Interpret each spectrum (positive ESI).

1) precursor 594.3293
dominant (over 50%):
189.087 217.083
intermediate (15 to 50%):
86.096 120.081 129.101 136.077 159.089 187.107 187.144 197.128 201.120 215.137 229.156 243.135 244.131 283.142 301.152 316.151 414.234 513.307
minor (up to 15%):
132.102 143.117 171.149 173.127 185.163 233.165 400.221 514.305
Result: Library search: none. No confident formula. Fragments with one fitting formula: 171.149 C9H19N2O+, 132.102 C6H14NO2+, 86.096 C5H12N+. Commonly read as 86.096 (leucine or isoleucine immonium), though other structures fit. It comes off at 215 s.

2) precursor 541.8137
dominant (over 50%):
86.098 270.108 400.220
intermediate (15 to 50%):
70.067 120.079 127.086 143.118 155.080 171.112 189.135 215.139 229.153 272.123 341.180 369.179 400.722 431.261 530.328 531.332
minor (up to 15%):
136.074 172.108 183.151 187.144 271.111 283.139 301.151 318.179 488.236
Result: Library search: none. No confident formula. Fragments with one fitting formula: 171.112 C8H15N2O2+, 127.086 C6H11N2O+. It comes off at 218 s.

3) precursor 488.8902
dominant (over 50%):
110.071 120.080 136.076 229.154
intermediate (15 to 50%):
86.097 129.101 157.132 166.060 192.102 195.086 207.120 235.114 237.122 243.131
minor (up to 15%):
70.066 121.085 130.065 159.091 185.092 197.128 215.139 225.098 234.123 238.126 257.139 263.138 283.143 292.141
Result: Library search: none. No confident formula. Fragments with one fitting formula: 166.060 C7H8N3O2+, 136.076 C8H10NO+, 130.065 C9H8N+, 86.097 C5H12N+. Commonly read as 136.076 (tyrosine immonium), 86.097 (leucine or isoleucine immonium), though other structures fit. It comes off at 213 s.

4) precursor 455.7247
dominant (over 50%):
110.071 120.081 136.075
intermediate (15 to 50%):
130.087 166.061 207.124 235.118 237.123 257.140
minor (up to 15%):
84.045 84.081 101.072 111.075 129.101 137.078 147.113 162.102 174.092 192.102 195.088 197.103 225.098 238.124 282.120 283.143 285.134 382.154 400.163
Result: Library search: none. No confident formula. Fragments with one fitting formula: 162.102 C9H12N3+, 147.113 C6H15N2O2+, 136.075 C8H10NO+, 130.087 C6H12NO2+, 84.081 C5H10N+. Commonly read as 136.075 (tyrosine immonium), though other structures fit. It comes off at 218 s.

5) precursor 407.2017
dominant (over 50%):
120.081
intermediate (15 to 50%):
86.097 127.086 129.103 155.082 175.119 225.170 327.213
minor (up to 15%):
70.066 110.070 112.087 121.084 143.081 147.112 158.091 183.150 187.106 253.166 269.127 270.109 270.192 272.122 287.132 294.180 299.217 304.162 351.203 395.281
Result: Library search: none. No confident formula. Fragments with one fitting formula: 155.082 C7H11N2O2+, 147.112 C6H15N2O2+, 143.081 C6H11N2O2+, 112.087 C5H10N3+, 110.070 C5H8N3+. It comes off at 215 s.

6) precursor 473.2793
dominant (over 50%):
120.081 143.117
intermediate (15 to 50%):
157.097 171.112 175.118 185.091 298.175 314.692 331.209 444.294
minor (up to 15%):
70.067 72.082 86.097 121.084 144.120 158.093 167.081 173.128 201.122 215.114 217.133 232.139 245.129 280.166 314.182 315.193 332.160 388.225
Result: Likely formula C22H40N4O5S ([M+H]+, ion C22H41N4O5S+). A better scan would help confirm this. Confidence 0.80. It comes off at 215 s.

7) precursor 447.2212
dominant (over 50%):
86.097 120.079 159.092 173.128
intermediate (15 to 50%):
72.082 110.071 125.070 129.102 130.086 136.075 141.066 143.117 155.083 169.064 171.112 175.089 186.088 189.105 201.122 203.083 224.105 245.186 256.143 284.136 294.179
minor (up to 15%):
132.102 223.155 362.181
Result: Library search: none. No confident formula. Fragments with one fitting formula: 173.128 C8H17N2O2+, 132.102 C6H14NO2+, 130.086 C6H12NO2+, 110.071 C5H8N3+. Commonly read as 110.071 (histidine immonium), though other structures fit. It comes off at 218 s.

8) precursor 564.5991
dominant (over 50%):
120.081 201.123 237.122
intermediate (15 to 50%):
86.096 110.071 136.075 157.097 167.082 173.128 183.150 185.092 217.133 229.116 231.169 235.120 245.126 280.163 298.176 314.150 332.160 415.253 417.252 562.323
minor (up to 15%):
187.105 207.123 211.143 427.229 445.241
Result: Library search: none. No confident formula. Fragments with one fitting formula: 173.128 C8H17N2O2+, 157.097 C7H13N2O2+, 136.075 C8H10NO+, 110.071 C5H8N3+, 86.096 C5H12N+. Commonly read as 136.075 (tyrosine immonium), 110.071 (histidine immonium), 86.096 (leucine or isoleucine immonium), though other structures fit. It comes off at 223 s.

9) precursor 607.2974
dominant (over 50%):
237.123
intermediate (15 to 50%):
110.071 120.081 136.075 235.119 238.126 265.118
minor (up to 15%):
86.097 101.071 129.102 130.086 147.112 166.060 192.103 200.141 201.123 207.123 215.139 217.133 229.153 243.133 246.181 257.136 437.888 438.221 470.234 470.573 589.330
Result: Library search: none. No confident formula. Fragments with one fitting formula: 147.112 C6H15N2O2+, 136.075 C8H10NO+, 110.071 C5H8N3+, 101.071 C4H9N2O+. Commonly read as 136.075 (tyrosine immonium), 110.071 (histidine immonium), though other structures fit. It comes off at 217 s.

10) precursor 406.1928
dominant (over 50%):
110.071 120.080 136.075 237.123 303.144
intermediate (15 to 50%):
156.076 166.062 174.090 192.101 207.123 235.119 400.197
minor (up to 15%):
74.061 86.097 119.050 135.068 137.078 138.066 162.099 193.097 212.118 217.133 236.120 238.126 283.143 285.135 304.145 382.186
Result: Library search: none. Tentative formulas, best first: C15H28N5O8+, score 0.08. Fragments with one fitting formula: 156.076 C6H10N3O2+, 138.066 C6H8N3O+, 110.071 C5H8N3+, 86.097 C5H12N+. Commonly read as 110.071 (histidine immonium), though other structures fit. It comes off at 221 s.

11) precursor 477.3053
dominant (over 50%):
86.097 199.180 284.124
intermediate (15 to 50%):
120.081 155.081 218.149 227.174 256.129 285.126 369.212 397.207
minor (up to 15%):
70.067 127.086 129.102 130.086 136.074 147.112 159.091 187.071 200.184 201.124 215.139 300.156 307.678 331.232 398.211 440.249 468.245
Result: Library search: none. No confident formula. Fragments with one fitting formula: 159.091 C10H11N2+, 147.112 C6H15N2O2+, 130.086 C6H12NO2+, 127.086 C6H11N2O+. It comes off at 219 s.

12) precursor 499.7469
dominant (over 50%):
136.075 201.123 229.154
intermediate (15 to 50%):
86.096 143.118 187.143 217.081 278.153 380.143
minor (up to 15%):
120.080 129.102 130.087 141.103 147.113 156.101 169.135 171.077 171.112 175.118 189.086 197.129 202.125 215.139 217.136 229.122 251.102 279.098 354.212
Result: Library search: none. No confident formula. Fragments with one fitting formula: 143.118 C7H15N2O+, 136.075 C8H10NO+, 86.096 C5H12N+. Commonly read as 136.075 (tyrosine immonium), 86.096 (leucine or isoleucine immonium), though other structures fit. It comes off at 220 s.

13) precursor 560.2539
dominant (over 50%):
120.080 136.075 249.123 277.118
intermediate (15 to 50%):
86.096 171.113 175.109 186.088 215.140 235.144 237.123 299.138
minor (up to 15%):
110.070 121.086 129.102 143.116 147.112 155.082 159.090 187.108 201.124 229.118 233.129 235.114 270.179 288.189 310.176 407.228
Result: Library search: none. No confident formula. Fragments with one fitting formula: 171.113 C8H15N2O2+, 147.112 C6H15N2O2+, 86.096 C5H12N+. Commonly read as 86.096 (leucine or isoleucine immonium), though other structures fit. It comes off at 220 s.

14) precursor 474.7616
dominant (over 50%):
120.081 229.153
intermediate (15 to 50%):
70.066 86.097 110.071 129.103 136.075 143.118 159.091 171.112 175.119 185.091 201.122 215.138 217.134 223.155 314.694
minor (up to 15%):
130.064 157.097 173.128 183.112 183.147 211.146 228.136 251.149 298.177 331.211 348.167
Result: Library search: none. No confident formula. Fragments with one fitting formula: 159.091 C10H11N2+, 143.118 C7H15N2O+, 136.075 C8H10NO+, 110.071 C5H8N3+, 86.097 C5H12N+. Commonly read as 159.091 (tryptophan immonium), 136.075 (tyrosine immonium), 110.071 (histidine immonium), though other structures fit. It comes off at 213 s.

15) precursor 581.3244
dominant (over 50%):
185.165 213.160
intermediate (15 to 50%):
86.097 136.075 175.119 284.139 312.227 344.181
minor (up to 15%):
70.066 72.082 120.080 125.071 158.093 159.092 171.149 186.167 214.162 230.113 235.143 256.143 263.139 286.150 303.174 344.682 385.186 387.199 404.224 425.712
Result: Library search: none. No confident formula. Fragments with one fitting formula: 159.092 C10H11N2+, 125.071 C6H9N2O+. It comes off at 219 s.

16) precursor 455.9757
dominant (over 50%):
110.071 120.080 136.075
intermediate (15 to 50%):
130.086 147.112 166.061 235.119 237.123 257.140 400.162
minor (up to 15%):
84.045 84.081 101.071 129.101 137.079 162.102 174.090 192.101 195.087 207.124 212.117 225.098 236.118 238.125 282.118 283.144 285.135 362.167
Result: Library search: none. No confident formula. Fragments with one fitting formula: 147.112 C6H15N2O2+, 136.075 C8H10NO+, 130.086 C6H12NO2+, 101.071 C4H9N2O+, 84.081 C5H10N+. Commonly read as 136.075 (tyrosine immonium), though other structures fit. It comes off at 216 s.

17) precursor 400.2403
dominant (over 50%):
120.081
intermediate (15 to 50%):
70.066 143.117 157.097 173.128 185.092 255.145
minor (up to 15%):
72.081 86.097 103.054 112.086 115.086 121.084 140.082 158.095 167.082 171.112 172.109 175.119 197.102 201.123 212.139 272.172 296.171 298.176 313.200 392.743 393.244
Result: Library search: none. No confident formula. Fragments with one fitting formula: 167.082 C8H11N2O2+, 157.097 C7H13N2O2+, 143.117 C7H15N2O+, 115.086 C5H11N2O+, 86.097 C5H12N+. It comes off at 215 s.

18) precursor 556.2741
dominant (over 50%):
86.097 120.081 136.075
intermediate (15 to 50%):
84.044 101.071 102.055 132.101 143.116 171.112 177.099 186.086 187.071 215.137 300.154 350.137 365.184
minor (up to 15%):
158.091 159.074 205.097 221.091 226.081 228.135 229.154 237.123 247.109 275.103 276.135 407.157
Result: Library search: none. No confident formula. Fragments with one fitting formula: 136.075 C8H10NO+, 102.055 C4H8NO2+, 101.071 C4H9N2O+, 86.097 C5H12N+, 84.044 C4H6NO+. Commonly read as 136.075 (tyrosine immonium), 86.097 (leucine or isoleucine immonium), 84.044 (glutamate or glutamine fragment), though other structures fit. It comes off at 222 s.

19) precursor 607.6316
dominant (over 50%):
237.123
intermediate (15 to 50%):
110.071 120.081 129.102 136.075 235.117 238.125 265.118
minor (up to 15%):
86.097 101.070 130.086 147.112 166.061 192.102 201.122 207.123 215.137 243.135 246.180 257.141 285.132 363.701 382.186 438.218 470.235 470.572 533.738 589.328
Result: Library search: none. No confident formula. Fragments with one fitting formula: 147.112 C6H15N2O2+, 130.086 C6H12NO2+, 110.071 C5H8N3+, 101.070 C4H9N2O+. Commonly read as 110.071 (histidine immonium), though other structures fit. It comes off at 218 s.

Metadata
Species: Mus musculus
Mass spectrometer: impact
Preparation in this study: C18 reversed-phase UHPLC, Bruker Maxis Impact QTOF, positive polarity data-dependent MS/MS; 5 µL injection; samples in 96-well plates.
Sample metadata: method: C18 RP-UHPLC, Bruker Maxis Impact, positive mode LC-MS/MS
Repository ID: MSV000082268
